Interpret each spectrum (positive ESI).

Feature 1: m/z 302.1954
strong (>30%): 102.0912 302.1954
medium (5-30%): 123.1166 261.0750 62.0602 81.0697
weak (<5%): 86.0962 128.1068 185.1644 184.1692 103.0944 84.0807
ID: [M+H]+ of C15H27NO5; best candidate, uncertain: CC1(C)CC(OC(=O)CCC(=O)O)CC(C)(C)N1CCO. Eluted at 39 s.
Peak formulas, by exact mass: 62.0602 C2H8NO+ | 81.0697 C6H9+ | 86.0962 C5H12N+ | 102.0912 C5H12NO+ | 123.1166 C9H15+ | 302.1954 C15H28NO5+ (precursor)
Chance of each structure for C15H27NO5 [M+H]+: CC1(C)CC(OC(=O)CCC(=O)O)CC(C)(C)N1CCO (0.64) | CC1(C)CC(O)CC(C)(C)N1CCOC(=O)CCC(=O)O (0.05) | CCON1C(C)(C)CC(OC(=O)CCC(=O)O)CC1(C)C (0.04) | CC(O)N1C(C)(C)CC(OC(=O)CCC(=O)O)CC1(C)C (0.03) | not listed (0.24)

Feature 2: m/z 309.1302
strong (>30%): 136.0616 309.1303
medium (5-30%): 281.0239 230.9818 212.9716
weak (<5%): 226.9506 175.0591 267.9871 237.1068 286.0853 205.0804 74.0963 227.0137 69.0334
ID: Best ion formula, uncertain: C12H17N6O4+. Another ion of the same compound would help confirm this. Eluted at 39 s.
Peak formulas, by exact mass: 136.0616 C5H6N5+ | 309.1303 C12H17N6O4+ (precursor)

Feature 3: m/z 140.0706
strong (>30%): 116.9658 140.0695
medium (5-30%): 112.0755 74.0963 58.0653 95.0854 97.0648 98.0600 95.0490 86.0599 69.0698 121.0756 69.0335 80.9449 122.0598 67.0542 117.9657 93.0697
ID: Best ion formula, uncertain: C7H10NO2+. Eluted at 39 s.

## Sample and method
Organism: Alternaria
Acquired on: Q Exactive
Study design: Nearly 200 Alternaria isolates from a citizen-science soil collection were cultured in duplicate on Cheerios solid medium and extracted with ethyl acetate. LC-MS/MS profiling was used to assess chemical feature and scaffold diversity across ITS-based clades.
Material: fungal culture extract
Method: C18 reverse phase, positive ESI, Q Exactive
Extract: ethyl acetate
Time: 3 weeks
Project: Chemical and Genetic Fungal Diversity
Keywords: LCMS, ALTERNARIA
MassIVE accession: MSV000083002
